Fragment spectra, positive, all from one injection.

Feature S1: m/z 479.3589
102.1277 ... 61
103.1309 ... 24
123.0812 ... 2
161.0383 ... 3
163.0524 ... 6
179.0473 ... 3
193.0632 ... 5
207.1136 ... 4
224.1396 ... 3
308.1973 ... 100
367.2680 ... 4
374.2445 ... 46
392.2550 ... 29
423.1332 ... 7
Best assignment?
Low-mass fragments fit 102.1277 C6H16N+. Formula candidates: C26H47N4O4+ 0.22. Elutes at 8.5 min.

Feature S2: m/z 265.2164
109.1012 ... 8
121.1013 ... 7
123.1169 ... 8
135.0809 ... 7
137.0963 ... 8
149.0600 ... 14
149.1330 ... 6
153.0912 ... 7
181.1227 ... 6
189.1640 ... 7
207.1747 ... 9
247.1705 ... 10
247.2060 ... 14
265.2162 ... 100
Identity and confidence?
The ion is C17H29O2+. Elutes at 10.0 min.
Fragment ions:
- 109.1012: C8H13+
- 121.1013: C9H13+
- 123.1169: C9H15+
- 135.0809: C9H11O+
- 137.0963: C9H13O+
- 149.1330: C11H17+
- 153.0912: C9H13O2+
- 181.1227: C11H17O2+
- 189.1640: C14H21+
- 207.1747: C14H23O+
- 247.2060: C17H27O+
- 265.2162: C17H29O2+ (precursor)

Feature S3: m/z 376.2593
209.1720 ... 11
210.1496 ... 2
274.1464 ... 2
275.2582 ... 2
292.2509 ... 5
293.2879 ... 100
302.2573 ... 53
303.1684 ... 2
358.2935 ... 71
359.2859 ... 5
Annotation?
Best ion formula, uncertain: C21H34N3O3+. Another ion of the same compound would help confirm this. Elutes at 7.9 min.

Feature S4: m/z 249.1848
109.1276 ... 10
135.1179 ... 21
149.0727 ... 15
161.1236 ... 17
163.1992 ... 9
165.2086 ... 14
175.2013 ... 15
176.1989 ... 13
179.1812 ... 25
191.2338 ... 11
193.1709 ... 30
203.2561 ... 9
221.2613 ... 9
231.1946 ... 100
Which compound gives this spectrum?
The ion is C16H25O2+. This scan alone may not settle the call. Much of the strong signal is not assigned to this ion. Elutes at 10.9 min.

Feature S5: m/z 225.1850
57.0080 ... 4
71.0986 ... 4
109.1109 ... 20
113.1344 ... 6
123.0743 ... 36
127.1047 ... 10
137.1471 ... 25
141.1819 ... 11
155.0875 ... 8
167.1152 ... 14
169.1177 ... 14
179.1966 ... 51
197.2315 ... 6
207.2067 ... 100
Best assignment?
The ion is C14H25O2+. This scan alone may not settle the call. Much of the strong signal is not assigned to this ion. Elutes at 10.4 min.

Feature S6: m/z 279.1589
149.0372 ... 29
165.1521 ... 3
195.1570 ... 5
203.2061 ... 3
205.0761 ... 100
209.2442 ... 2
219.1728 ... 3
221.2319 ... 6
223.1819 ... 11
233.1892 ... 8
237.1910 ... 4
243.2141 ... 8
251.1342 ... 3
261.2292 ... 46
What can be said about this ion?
The ion is C16H23O4+. This scan alone may not settle the call. Much of the strong signal is not assigned to this ion. Elutes at 9.2 min.

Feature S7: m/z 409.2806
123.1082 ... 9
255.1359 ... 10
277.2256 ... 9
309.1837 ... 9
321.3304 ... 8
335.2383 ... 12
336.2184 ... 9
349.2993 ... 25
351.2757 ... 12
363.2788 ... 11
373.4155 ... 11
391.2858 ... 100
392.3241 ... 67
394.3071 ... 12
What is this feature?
Best ion formula, uncertain: C21H37N4O4+. Another ion of the same compound would help confirm this. Much of the strong signal is not assigned to this ion. Elutes at 8.4 min.

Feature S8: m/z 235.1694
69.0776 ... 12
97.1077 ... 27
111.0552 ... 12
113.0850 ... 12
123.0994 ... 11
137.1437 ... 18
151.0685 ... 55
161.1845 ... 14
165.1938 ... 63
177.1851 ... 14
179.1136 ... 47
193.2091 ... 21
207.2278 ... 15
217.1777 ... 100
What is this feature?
The ion is C15H23O2+. This scan alone may not settle the call. Much of the strong signal is not assigned to this ion. Elutes at 13.9 min.

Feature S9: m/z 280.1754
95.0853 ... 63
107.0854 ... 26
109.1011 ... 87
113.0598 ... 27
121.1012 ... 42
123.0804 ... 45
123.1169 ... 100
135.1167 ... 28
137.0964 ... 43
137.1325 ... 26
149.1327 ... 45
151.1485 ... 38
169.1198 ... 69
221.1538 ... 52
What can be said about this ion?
No confident match or formula. Elutes at 9.5 min.

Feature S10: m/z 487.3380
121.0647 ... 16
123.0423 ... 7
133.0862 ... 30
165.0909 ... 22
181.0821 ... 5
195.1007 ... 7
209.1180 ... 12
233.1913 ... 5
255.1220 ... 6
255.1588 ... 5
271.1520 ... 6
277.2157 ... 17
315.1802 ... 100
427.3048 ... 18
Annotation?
Low-mass fragments fit 133.0862 C6H13O3+, 121.0647 C8H9O+. Often a marker: 133.0862 (polyethylene glycol unit); isomers are possible. Elutes at 9.4 min.

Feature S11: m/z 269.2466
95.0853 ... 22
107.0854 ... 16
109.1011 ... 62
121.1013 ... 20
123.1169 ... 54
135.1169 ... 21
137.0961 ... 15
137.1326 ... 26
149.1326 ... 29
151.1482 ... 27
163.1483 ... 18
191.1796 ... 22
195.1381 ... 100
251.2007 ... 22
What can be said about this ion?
Ion C17H33O2+, likely [M+H]+ of C17H32O2; structure open. Elutes at 7.8 min.
Fragment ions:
- 95.0853: C7H11+
- 107.0854: C8H11+
- 109.1011: C8H13+
- 121.1013: C9H13+
- 123.1169: C9H15+
- 135.1169: C10H15+
- 137.0961: C9H13O+
- 137.1326: C10H17+
- 151.1482: C11H19+
- 191.1796: C14H23+

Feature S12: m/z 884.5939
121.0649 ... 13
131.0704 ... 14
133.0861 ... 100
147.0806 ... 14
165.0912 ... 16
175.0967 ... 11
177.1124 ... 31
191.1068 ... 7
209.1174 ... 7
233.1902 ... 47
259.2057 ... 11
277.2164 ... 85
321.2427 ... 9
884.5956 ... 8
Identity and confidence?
Ion C44H86NO16+, likely [M+NH4]+ of C44H82O16; structure open. Elutes at 12.0 min.
Fragment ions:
- 121.0649: C8H9O+
- 131.0704: C6H11O3+
- 133.0861: C6H13O3+
- 147.0806: C10H11O+
- 165.0912: C10H13O2+
- 175.0967: C8H15O4+
- 177.1124: C8H17O4+
- 191.1068: C12H15O2+
- 209.1174: C12H17O3+
- 233.1902: C16H25O+
- 259.2057: C18H27O+
- 277.2164: C18H29O2+
- 321.2427: C20H33O3+
- 884.5956: C44H86NO16+ (precursor)
Structure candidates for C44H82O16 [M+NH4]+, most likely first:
- CC(C)(C)CC(C)(C)c1ccc(OCCOCCOCCOCCOCCOCCOCCOCCOCCOCCOCCOCCOCCOCCOCCO)cc1: 0.36
- CCCCCCCCc1ccc(OCCOCCOCCOCCOCCOCCOCCOCCOCCOCCOCCOCCOCCOCCOCCO)cc1: 0.12
- something else: 0.52

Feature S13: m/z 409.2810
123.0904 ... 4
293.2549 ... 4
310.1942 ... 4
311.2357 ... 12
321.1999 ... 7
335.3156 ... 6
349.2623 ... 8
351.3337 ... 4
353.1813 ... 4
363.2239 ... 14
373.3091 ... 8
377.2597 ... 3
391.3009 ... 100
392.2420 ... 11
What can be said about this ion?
Best ion formula, uncertain: C21H37N4O4+. Another ion of the same compound would help confirm this. Much of the strong signal is not assigned to this ion. Elutes at 10.5 min.

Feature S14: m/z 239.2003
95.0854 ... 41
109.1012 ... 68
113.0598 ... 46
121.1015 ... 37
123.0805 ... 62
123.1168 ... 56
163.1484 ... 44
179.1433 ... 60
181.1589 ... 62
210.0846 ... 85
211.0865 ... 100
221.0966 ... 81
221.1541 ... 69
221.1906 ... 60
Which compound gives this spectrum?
Ion C15H27O2+, likely [M+H]+ of C15H26O2; structure open. Elutes at 7.9 min.
Fragment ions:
- 95.0854: C7H11+
- 109.1012: C8H13+
- 113.0598: C6H9O2+
- 121.1015: C9H13+
- 123.0805: C8H11O+
- 123.1168: C9H15+
- 163.1484: C12H19+
- 179.1433: C12H19O+
- 181.1589: C12H21O+
- 221.1906: C15H25O+

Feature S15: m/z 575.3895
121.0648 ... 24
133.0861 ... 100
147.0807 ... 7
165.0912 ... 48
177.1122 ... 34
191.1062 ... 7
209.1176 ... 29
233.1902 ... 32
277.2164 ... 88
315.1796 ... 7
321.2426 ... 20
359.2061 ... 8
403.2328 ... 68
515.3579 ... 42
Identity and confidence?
Formula candidates: C29H55N2O9+ 0.54. Top candidate: [M+NH4]+ of C29H51NO9. Under C29H55N2O9+: assigned ions: 515.3579 C28H51O8+, 403.2328 C20H35O8+, 359.2061 C18H31O7+, 321.2426 C20H33O3+, 315.1796 C16H27O6+, 277.2164 C18H29O2+, 233.1902 C16H25O+, 209.1176 C12H17O3+, 191.1062 C12H15O2+, 177.1122 C8H17O4+, 165.0912 C10H13O2+, 147.0807 C10H11O+, 133.0861 C6H13O3+, 121.0648 C8H9O+. Elutes at 9.9 min.

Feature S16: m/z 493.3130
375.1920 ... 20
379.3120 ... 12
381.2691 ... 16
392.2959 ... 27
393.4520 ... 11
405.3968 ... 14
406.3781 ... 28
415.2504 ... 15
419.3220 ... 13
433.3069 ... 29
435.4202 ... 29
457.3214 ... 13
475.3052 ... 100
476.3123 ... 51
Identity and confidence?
The ion is C26H46NaO7+. Another ion of the same compound would help confirm this. Elutes at 14.0 min.

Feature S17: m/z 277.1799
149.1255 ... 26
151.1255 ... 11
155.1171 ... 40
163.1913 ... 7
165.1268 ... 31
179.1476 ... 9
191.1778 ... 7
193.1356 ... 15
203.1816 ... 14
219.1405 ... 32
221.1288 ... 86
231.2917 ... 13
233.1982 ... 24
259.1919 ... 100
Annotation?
The ion is C17H25O3+. This scan alone may not settle the call. Much of the strong signal is not assigned to this ion. Elutes at 11.3 min.

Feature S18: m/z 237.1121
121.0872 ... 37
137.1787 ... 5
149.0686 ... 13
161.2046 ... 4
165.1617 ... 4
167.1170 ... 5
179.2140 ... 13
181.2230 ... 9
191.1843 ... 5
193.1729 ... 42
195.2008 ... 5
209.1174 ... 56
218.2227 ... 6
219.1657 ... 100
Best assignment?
The ion is C13H17O4+. This scan alone may not settle the call. Much of the strong signal is not assigned to this ion. Elutes at 8.0 min.

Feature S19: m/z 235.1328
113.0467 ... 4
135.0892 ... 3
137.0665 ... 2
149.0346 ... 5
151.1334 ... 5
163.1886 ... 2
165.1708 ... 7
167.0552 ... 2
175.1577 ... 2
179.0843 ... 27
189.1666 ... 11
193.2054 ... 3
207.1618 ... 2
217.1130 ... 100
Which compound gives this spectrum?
Best ion formula, uncertain: C14H19O3+. This scan alone may not settle the call. Much of the strong signal is not assigned to this ion. Elutes at 8.5 min.

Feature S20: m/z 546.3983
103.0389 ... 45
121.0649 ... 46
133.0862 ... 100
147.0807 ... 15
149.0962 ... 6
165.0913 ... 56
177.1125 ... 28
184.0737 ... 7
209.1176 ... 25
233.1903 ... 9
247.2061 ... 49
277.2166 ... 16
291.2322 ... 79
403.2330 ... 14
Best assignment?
[M+NH4]+ of C29H52O8; a weak lead is CCCCCCCCCc1ccc(OCCOCCOCCOCCOCCOCCOCCO)cc1 or something close to it. Elutes at 13.3 min.
Fragment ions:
- 103.0389: C4H7O3+
- 121.0649: C8H9O+
- 147.0807: C10H11O+
- 149.0962: C10H13O+
- 165.0913: C10H13O2+
- 209.1176: C12H17O3+
- 233.1903: C16H25O+
- 247.2061: C17H27O+
- 277.2166: C18H29O2+
- 291.2322: C19H31O2+
- 403.2330: C20H35O8+
Structure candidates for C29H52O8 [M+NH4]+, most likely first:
- CCCCCCCCCc1ccc(OCCOCCOCCOCCOCCOCCOCCO)cc1: 0.21
- CCCCCCC(C)(C)c1ccc(OCCOCCOCCOCCOCCOCCOCCO)cc1: 0.17
- something else: 0.62

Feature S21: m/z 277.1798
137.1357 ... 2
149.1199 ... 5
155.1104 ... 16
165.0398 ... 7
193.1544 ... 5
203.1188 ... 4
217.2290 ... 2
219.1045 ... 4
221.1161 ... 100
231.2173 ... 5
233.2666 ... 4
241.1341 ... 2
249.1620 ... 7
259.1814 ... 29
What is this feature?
The ion is C17H25O3+. This scan alone may not settle the call. Elutes at 9.1 min.

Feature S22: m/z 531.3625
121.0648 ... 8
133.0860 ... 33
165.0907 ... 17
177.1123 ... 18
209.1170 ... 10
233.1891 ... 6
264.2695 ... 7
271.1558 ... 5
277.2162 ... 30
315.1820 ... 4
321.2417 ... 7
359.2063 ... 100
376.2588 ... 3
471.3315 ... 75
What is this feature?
Best ion formula, uncertain: C27H51N2O8+. Elutes at 9.0 min.
Fragment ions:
- 121.0648: C8H9O+
- 165.0907: C10H13O2+
- 209.1170: C12H17O3+
- 264.2695: C18H34N+
- 277.2162: C18H29O2+
- 321.2417: C20H33O3+
- 359.2063: C18H31O7+
- 471.3315: C26H47O7+
Structure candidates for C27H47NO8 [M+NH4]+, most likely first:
- CC(C)(C)CC(C)(C)c1ccc(OCCOCCOCCOCCOCCOCCOC(N)=O)cc1 (in silico): 0.20
- something else: 0.80

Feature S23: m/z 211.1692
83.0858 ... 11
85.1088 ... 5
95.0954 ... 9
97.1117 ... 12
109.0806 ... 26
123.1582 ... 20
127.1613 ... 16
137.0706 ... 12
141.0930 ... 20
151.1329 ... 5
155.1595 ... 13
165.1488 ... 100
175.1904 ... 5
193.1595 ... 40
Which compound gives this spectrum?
Best ion formula, uncertain: C13H23O2+. Much of the strong signal is not assigned to this ion. Elutes at 9.1 min.

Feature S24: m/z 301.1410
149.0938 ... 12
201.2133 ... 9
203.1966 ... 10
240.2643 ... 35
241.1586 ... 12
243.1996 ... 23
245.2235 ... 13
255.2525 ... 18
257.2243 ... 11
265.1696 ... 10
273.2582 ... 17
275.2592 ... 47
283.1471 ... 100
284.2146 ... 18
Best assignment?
The ion is C16H22NaO4+. Another ion of the same compound would help confirm this. Much of the strong signal is not assigned to this ion. Elutes at 7.9 min.

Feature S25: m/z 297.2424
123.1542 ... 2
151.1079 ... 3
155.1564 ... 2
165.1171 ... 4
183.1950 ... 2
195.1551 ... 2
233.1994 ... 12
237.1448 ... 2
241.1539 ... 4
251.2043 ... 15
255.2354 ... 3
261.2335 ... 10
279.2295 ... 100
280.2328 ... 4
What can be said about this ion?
Ion C18H33O3+, likely [M+H]+ of C18H32O3; structure open. Elutes at 10.8 min.

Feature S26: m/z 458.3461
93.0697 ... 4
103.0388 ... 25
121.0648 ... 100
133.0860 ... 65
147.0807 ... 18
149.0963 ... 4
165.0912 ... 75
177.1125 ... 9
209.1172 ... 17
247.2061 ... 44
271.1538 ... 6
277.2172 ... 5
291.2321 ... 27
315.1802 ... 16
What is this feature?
[M+NH4]+ of C25H44O6; a weak lead is CCCCCCC(C)(C)c1ccc(OCCOCCOCCOCCOCCO)cc1 or something close to it. Class: Benzene and substituted derivatives. Elutes at 13.8 min.
Fragment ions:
- 93.0697: C7H9+
- 103.0388: C4H7O3+
- 121.0648: C8H9O+
- 147.0807: C10H11O+
- 149.0963: C10H13O+
- 165.0912: C10H13O2+
- 209.1172: C12H17O3+
- 247.2061: C17H27O+
- 271.1538: C14H23O5+
- 315.1802: C16H27O6+
Structure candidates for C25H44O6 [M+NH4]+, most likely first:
- CCCCCCC(C)(C)c1ccc(OCCOCCOCCOCCOCCO)cc1: 0.25
- CCCCCCCCCc1ccc(OCCOCCOCCOCCOCCO)cc1: 0.11
- CCCCCC(C)(CC)c1ccc(OCCOCCOCCOCCOCCO)cc1: 0.04
- CCC(C)CCC(CC)c1ccc(OCCOCCOCCOCCOCCO)cc1: 0.04
- something else: 0.56

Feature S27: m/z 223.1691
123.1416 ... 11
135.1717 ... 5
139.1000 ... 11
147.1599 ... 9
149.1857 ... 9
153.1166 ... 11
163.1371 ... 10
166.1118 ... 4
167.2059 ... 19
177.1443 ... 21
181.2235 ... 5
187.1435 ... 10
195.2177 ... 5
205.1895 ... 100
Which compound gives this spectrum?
Best ion formula, uncertain: C14H23O2+. This scan alone may not settle the call. Much of the strong signal is not assigned to this ion. Elutes at 8.9 min.

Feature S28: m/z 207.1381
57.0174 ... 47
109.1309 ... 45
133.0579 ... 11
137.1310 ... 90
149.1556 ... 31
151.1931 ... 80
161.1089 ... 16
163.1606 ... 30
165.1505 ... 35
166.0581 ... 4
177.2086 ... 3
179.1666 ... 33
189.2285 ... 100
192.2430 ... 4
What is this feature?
The ion is C13H19O2+. This scan alone may not settle the call. Much of the strong signal is not assigned to this ion. Elutes at 10.4 min.

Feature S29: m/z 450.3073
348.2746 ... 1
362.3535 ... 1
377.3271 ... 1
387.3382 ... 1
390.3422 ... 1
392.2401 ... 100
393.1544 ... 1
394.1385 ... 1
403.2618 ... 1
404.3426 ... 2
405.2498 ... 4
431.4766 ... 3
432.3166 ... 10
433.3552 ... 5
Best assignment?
Formula candidates: C22H44NO8+ 0.11. Elutes at 9.6 min.

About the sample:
Organism: Homo sapiens
MS platform: LTQ Orbitrap Velos
Preparation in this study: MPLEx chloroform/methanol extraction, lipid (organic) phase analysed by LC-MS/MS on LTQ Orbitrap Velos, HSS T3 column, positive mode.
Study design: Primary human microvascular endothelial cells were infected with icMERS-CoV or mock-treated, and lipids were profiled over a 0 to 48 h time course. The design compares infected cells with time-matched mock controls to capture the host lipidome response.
Run details: method: lipidomics, positive mode, HSS T3 column, LTQ Orbitrap Velos; treatment: mock infection; material: primary human microvascular endothelial cells; extract: MPLEx chloroform phase (lipids); time: 0 h
Title: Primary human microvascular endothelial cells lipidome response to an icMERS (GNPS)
